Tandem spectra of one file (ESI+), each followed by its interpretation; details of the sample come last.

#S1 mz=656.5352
DOMINANT: 89.0593 / 133.0856
MINOR: 87.0437 [C4H7O2+] / 121.8705 / 229.9229 / 336.8602 / 443.9443 / 476.9090 / 499.8156
Annotation?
Tentatively CCCCCCCCCCCCCCCCOCCOCCOCCOCCOCCOCCOCCOCCOCCO or a related isomer (C34H70O10, [M+NH4]+). Likely class: Organooxygen compounds. Confidence 0.52. Eluted at 896 s.
Ranked candidates for C34H70O10 [M+NH4]+: CCCCCCCCCCCCCCCCOCCOCCOCCOCCOCCOCCOCCOCCOCCO (35%); CCCCCCCCCCCCCCOCC(C)OCC(C)OCCOCCOCCOCCOCCOCCOCCO (9%); none of these (56%)

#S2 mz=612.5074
DOMINANT: 89.0598
INTERMEDIATE: 133.0864
MINOR: 87.0440 [C4H7O2+] / 177.1126
Annotation?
Tentatively CCCCCCCCCCCCCCCCOCCOCCOCCOCCOCCOCCOCCOCCO or a related isomer (C32H66O9, [M+NH4]+). Likely class: Organooxygen compounds. Confidence 0.51. Eluted at 898 s.
Ranked candidates for C32H66O9 [M+NH4]+: CCCCCCCCCCCCCCCCOCCOCCOCCOCCOCCOCCOCCOCCO (51%); CCCCCCCCCCCCCCCCC(O)COCCOCCOCCOCCOCCOCCOCCO (3%); none of these (46%)

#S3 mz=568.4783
DOMINANT: 89.0598
INTERMEDIATE: 133.0864
MINOR: 87.0444 [C4H7O2+] / 133.8461 / 192.0458 / 515.8610
Best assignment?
Tentatively CCCCCCCCCCCCCCCCOCCOCCOCCOCCOCCOCCOCCO or a related isomer (C30H62O8, [M+NH4]+). Likely class: Organooxygen compounds. Confidence 0.51. Eluted at 900 s.
Ranked candidates for C30H62O8 [M+NH4]+: CCCCCCCCCCCCCCCCOCCOCCOCCOCCOCCOCCOCCO (51%); none of these (49%)

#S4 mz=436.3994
DOMINANT: 89.0599
INTERMEDIATE: 133.0865 / 195.1238
MINOR: 87.0442 [C4H7O2+] / 107.0706 [C4H11O3+] / 151.0969 [C6H15O4+] / 177.1127
Which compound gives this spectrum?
Likely 2-[2-[2-(2-hexadecoxyethoxy)ethoxy]ethoxy]ethanol, CCCCCCCCCCCCCCCCOCCOCCOCCOCCO or a close isomer (C24H50O5, [M+NH4]+). Likely class: Organooxygen compounds. Confidence 0.71. Eluted at 902 s.
Ranked candidates for C24H50O5 [M+NH4]+: 2-[2-[2-(2-hexadecoxyethoxy)ethoxy]ethoxy]ethanol, CCCCCCCCCCCCCCCCOCCOCCOCCOCCO (71%); none of these (29%)

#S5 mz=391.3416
DOMINANT: 89.0594
INTERMEDIATE: 133.0857 / 149.0232
MINOR: 151.0962 [C6H15O4+] / 195.1226 [C8H19O5+]
Best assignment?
Likely 2-[2-[2-(2-tetradecoxyethoxy)ethoxy]ethoxy]ethanol, CCCCCCCCCCCCCCOCCOCCOCCOCCO or a close isomer (C22H46O5, [M+H]+). Likely class: Organooxygen compounds. Confidence 0.71. Eluted at 902 s.
Ranked candidates for C22H46O5 [M+H]+: 2-[2-[2-(2-tetradecoxyethoxy)ethoxy]ethoxy]ethanol, CCCCCCCCCCCCCCOCCOCCOCCOCCO (71%); none of these (29%)

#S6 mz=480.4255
DOMINANT: 89.0593
INTERMEDIATE: 133.0856
MINOR: 87.0438 [C4H7O2+] / 151.0974 / 177.1128 / 195.1224 [C8H19O5+] / 239.1492 [C10H23O6+]
What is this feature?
Tentatively 2-[2-[2-[2-(2-hexadecoxyethoxy)ethoxy]ethoxy]ethoxy]ethanol, CCCCCCCCCCCCCCCCOCCOCCOCCOCCOCCO or a related isomer (C26H54O6, [M+NH4]+). Likely class: Organooxygen compounds. Confidence 0.54. Eluted at 902 s.
Ranked candidates for C26H54O6 [M+NH4]+: 2-[2-[2-[2-(2-hexadecoxyethoxy)ethoxy]ethoxy]ethoxy]ethanol, CCCCCCCCCCCCCCCCOCCOCCOCCOCCOCCO (54%); CCCCCCCCCCCCCCC(C)OCCOCCOCCOCCOCCO (in silico) (4%); none of these (42%)

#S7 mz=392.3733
DOMINANT: 89.0594
INTERMEDIATE: 133.0857 / 151.0963 [C6H15O4+]
MINOR: 71.0852 / 87.0440 / 90.0628 / 107.0701 [C4H11O3+] / 149.0234 / 150.0270
Annotation?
Tentatively 2-[2-(2-hexadecoxyethoxy)ethoxy]ethanol, CCCCCCCCCCCCCCCCOCCOCCOCCO or a related isomer (C22H46O4, [M+NH4]+). Confidence 0.69. Eluted at 903 s.
Ranked candidates for C22H46O4 [M+NH4]+: 2-[2-(2-hexadecoxyethoxy)ethoxy]ethanol, CCCCCCCCCCCCCCCCOCCOCCOCCO (69%); none of these (31%)

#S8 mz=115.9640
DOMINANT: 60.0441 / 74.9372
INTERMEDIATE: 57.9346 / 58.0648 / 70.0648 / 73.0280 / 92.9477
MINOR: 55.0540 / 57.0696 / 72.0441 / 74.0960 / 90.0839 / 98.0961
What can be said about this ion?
Probably not a sample metabolite as such: nickel adduct ion, NiC2H4NO+. Confidence 0.86. Eluted at 905 s.

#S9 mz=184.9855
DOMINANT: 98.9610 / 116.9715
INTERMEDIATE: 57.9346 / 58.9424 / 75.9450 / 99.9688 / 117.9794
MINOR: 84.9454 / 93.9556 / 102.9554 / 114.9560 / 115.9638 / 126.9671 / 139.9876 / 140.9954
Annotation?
Reads as inorganic or metal-containing ion. Confidence 0.80. Eluted at 907 s.

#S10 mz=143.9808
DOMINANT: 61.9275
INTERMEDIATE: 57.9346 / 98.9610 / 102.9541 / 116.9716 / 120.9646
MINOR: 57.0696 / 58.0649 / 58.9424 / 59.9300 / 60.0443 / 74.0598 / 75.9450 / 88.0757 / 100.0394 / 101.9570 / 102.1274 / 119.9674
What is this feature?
Reads as inorganic or metal-containing ion. Confidence 0.80. Eluted at 907 s.

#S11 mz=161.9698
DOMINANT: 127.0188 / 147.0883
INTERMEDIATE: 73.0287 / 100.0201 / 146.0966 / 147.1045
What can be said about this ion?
No confident formula. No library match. Eluted at 908 s.

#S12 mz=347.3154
DOMINANT: 89.0593
INTERMEDIATE: 71.0852 [C5H11+]
MINOR: 85.1007 [C6H13+] / 133.0855 / 151.0963 [C6H15O4+]
What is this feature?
Likely 2-[2-(2-tetradecoxyethoxy)ethoxy]ethanol, CCCCCCCCCCCCCCOCCOCCOCCO or a close isomer (C20H42O4, [M+H]+). Likely class: Organooxygen compounds. Confidence 0.70. Eluted at 908 s.
Ranked candidates for C20H42O4 [M+H]+: 2-[2-(2-tetradecoxyethoxy)ethoxy]ethanol, CCCCCCCCCCCCCCOCCOCCOCCO (70%); none of these (30%)

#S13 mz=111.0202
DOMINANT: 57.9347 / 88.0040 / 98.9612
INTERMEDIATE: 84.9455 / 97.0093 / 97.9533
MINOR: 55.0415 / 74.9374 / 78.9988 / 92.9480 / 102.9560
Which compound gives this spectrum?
Reads as inorganic or metal-containing ion. Confidence 0.80. Eluted at 909 s.

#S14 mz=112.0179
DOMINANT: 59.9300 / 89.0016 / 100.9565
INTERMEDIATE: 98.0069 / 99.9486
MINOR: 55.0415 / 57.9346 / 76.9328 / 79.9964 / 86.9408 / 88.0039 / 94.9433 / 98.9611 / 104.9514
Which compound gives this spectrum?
Reads as inorganic or metal-containing ion. Confidence 0.80. Eluted at 909 s.

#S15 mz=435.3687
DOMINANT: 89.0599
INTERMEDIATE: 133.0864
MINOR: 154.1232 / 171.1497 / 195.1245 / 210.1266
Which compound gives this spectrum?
Tentatively CCCCCCCCCCCCCCOCCOCCOCCOCCOCCO or a related isomer (C24H50O6, [M+H]+). Likely class: Organooxygen compounds. Confidence 0.54. Eluted at 910 s.
Ranked candidates for C24H50O6 [M+H]+: CCCCCCCCCCCCCCOCCOCCOCCOCCOCCO (54%); none of these (46%)

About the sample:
Run type: blank
Method: Orbitrap ID-X, LC-MS/MS
Dataset: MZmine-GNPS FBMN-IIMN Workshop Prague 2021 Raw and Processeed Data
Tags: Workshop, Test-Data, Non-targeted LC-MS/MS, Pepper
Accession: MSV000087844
